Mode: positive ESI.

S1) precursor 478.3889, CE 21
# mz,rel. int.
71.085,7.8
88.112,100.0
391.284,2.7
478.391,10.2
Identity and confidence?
Tentative composition C29H52NO4+. Confidence 0.78. Elutes at 9.8 min.
Peaks: 478.391 C29H52NO4+ precursor; 88.112 C5H14N+; 71.085 C5H11+

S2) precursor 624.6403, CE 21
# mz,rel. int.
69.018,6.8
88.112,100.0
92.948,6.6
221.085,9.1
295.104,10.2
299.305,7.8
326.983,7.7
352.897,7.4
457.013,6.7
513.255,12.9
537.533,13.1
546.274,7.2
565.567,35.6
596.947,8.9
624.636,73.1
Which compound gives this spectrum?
Precursor loses C3H9N to 565.567. Tentative formulas, best first: C39H82N3O2+, score 0.10. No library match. Elutes at 9.8 min.

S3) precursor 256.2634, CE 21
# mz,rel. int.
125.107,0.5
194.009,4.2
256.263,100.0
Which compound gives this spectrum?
Ion formula C16H34NO+; adduct and structure open. Possibly formed in the source. Elutes at 9.8 min.

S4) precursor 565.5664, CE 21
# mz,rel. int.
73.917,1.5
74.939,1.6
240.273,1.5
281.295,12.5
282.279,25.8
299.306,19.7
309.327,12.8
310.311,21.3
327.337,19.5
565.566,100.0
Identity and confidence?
Likely N-[2-(hexadecanoylamino)ethyl]octadecanamide, CCCCCCCCCCCCCCCCCC(=O)NCCNC(=O)CCCCCCCCCCCCCCC or a close isomer (C36H72N2O2, [M+H]+). Likely class: Fatty Acyls. Confidence 0.73. Elutes at 9.8 min.
Peaks: 565.566 C36H73N2O2+ precursor; 327.337 C20H43N2O+; 310.311 C20H40NO+; 309.327 C20H41N2+; 299.306 C18H39N2O+; 282.279 C18H36NO+; 281.295 C18H37N2+
Possible structures for C36H72N2O2 [M+H]+ (probability): N-[2-(hexadecanoylamino)ethyl]octadecanamide, CCCCCCCCCCCCCCCCCC(=O)NCCNC(=O)CCCCCCCCCCCCCCC, p=0.73; none of these, p=0.27

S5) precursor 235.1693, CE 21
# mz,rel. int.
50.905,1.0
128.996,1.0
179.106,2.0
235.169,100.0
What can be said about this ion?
Tentative composition C15H23O2+. Confidence 0.83. Elutes at 9.8 min.
Peaks: 235.169 C15H23O2+ precursor; 179.106 C11H15O2+ (loss of C4H8)

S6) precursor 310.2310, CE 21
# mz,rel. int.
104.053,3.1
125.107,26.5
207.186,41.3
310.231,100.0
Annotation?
[M+H]+ of C17H31N3S; best candidate, uncertain: N,N'-dicyclohexylthiomorpholine-4-carboximidamide, C1CCC(N=C(NC2CCCCC2)N2CCSCC2)CC1. Confidence 0.57. Elutes at 9.8 min.
Peaks: 310.231 C17H32N3S+ precursor; 207.186 C13H23N2+; 125.107 C7H13N2+; 104.053 C4H10NS+
Possible structures for C17H31N3S [M+H]+ (probability): N,N'-dicyclohexylthiomorpholine-4-carboximidamide, C1CCC(N=C(NC2CCCCC2)N2CCSCC2)CC1, p=0.57; none of these, p=0.43

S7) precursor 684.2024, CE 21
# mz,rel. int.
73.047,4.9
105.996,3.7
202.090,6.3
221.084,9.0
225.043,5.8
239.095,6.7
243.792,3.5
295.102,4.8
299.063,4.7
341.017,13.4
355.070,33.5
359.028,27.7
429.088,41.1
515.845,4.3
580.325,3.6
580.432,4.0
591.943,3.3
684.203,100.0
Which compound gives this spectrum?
Reads as siloxane background ion. Confidence 0.95. Elutes at 9.8 min.

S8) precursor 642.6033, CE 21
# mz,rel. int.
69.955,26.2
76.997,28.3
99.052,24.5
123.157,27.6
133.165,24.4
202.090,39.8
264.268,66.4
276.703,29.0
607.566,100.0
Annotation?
Ion formula C39H80NO5+; adduct and structure open. Elutes at 9.8 min.

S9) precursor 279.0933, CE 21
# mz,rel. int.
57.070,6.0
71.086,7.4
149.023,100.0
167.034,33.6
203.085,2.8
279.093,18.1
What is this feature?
No confident formula. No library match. The spectrum may be mixed. Elutes at 9.8 min.

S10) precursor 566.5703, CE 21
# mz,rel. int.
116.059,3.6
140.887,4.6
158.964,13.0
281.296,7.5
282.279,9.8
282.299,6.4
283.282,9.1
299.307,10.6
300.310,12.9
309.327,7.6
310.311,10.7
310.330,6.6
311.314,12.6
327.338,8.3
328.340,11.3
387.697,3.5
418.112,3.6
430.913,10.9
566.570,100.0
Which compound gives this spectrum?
Ion formula C36H73N2O2+; adduct and structure open. What was isolated is the M+1 isotope of that ion. Elutes at 9.8 min.

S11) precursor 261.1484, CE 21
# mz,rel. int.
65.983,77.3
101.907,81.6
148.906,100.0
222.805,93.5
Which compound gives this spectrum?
Tentative composition C16H21O3+. This scan alone may not settle the call. Elutes at 9.8 min.

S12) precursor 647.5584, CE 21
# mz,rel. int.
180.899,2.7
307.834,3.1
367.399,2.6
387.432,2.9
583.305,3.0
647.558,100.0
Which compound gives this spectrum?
Ion formula C39H76NaO5+; adduct and structure open. This ion alone may not settle the call. Elutes at 9.8 min.

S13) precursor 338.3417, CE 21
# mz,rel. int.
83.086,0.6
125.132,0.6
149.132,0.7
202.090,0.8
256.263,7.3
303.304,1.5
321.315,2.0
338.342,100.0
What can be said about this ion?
C22H44NO+; most likely C22H43NO as [M+H]+. No structure assigned. Confidence 0.74. Elutes at 9.8 min.
Peaks: 338.342 C22H44NO+ precursor; 321.315 C22H41O+ (loss of NH3); 303.304 C22H39+ (loss of H2O + NH3); 256.263 C16H34NO+ (loss of C6H10); 149.132 C11H17+; 125.132 C9H17+; 83.086 C6H11+
Possible structures for C22H43NO [M+H]+ (probability): N-cyclohexylhexadecanamide, CCCCCCCCCCCCCCCC(=O)NC1CCCCC1, p=0.11; none of these, p=0.89

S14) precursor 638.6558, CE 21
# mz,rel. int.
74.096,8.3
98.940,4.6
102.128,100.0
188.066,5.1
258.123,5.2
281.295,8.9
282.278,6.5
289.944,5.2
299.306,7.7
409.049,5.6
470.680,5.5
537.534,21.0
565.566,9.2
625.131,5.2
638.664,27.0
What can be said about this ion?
Tentative formulas, best first: C40H84N3O2+, score 0.47. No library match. Elutes at 9.8 min.

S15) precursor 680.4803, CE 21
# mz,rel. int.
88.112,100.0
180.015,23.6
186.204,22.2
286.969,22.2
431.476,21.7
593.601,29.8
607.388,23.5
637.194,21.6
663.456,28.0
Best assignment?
Tentative composition C42H67NO4P+. Elutes at 9.8 min.

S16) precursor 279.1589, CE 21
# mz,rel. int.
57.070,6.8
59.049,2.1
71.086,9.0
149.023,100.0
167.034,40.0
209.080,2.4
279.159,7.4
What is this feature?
[M+H]+ of C16H22O4; best candidate, uncertain: MEHP, CCCCC(CC)COC(=O)c1ccccc1C(=O)O. Likely class: Benzene and substituted derivatives. Confidence 0.67. Elutes at 9.8 min.
Peaks: 279.159 C16H23O4+ precursor; 167.034 C8H7O4+; 149.023 C8H5O3+; 71.086 C5H11+; 57.070 C4H9+
Possible structures for C16H22O4 [M+H]+ (probability): MEHP, CCCCC(CC)COC(=O)c1ccccc1C(=O)O, p=0.67; Octyl hydrogen phthalate, CCCCCCCCOC(=O)c1ccccc1C(=O)O, p=0.04; none of these, p=0.29

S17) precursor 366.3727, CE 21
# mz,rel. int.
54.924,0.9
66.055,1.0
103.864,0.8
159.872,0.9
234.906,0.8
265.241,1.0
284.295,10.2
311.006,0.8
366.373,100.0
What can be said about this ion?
Ion formula C24H48NO+; adduct and structure open. This scan alone may not settle the call. Confidence 0.96. Elutes at 9.8 min.
Peaks: 366.373 C24H48NO+ precursor; 284.295 C18H38NO+ (loss of C6H10)

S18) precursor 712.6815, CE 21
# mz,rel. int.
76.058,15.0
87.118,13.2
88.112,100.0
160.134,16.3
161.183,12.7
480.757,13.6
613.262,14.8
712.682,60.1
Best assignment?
Tentative formulas, best first: C44H90NO5+, score 0.12. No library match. Elutes at 9.8 min.

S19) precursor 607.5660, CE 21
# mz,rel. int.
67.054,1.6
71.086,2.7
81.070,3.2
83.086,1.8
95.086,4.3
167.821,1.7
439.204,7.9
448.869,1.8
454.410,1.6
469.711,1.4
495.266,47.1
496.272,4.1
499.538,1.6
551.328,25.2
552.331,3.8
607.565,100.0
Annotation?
No confident formula. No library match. Elutes at 9.8 min.

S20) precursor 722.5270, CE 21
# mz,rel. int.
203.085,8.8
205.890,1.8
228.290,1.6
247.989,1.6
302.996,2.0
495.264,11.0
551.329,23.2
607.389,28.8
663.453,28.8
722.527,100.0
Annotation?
Precursor loses C3H9N to 663.453. Tentative formulas, best first: C45H73NO4P+, score 0.39. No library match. Elutes at 9.9 min.

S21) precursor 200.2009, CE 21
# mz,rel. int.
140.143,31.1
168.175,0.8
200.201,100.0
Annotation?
C12H26NO+; most likely C12H25NO as [M+H]+. No structure assigned. Confidence 0.76. Elutes at 9.9 min.
Peaks: 200.201 C12H26NO+ precursor; 140.143 C9H18N+ (loss of C3H8O)

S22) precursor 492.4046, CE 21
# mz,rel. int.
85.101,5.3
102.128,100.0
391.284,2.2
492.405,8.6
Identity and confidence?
[M+H]+ of C30H53NO4; best candidate, uncertain: CCCCCCNC(=O)CCC(C)C1CCC2C3C(O)CC4CC(O)CCC4(C)C3CC(O)C12C. Confidence 0.51. Elutes at 9.9 min.
Peaks: 492.405 C30H54NO4+ precursor; 102.128 C6H16N+; 85.101 C6H13+
Possible structures for C30H53NO4 [M+H]+ (probability): CCCCCCNC(=O)CCC(C)C1CCC2C3C(O)CC4CC(O)CCC4(C)C3CC(O)C12C, p=0.51; CCCCCCNC(=O)CCC(C)C1CCC2C3C(O)C(O)C4CC(O)CCC4(C)C3CCC12C (in silico), p=0.04; none of these, p=0.45

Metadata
Sample origin: Homo sapiens; human cytomegalovirus
Instrument: Thermo Orbitrap Exploris 240
Treatment: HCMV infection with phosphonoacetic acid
Material: cultured primary fibroblast cells
Strain: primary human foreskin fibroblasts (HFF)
Time: 72 hours post infection
Dose: 100 ug/mL
Method: positive mode, reversed phase C18
Study: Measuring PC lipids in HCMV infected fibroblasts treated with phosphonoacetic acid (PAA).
